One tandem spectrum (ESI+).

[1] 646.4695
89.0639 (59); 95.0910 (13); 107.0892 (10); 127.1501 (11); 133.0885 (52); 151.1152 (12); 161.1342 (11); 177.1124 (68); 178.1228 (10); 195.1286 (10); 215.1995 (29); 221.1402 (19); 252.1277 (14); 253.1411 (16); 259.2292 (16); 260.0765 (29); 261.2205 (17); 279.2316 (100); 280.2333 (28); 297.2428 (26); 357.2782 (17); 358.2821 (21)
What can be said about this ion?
Tentative composition C31H68NO12+. Confidence 0.58. Elutes at 6.2 min.
Peaks: 177.1124 = C8H17O4+; 178.1228 = C11H16NO+; 215.1995 = C13H27O2+; 221.1402 = C10H21O5+; 260.0765 = C10H14NO7+; 261.2205 = C18H29O+; 279.2316 = C18H31O2+; 297.2428 = C18H33O3+

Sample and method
Organism or sample type: Mus musculus
MS platform: maXis 4G
Material: feces
Time: time point 2
Treatment: phenylalanocholic, leucocholic and tyrosocholic acid gavage
Extract: methanol-water (7:3)
Title: Bile acids gavage experiment
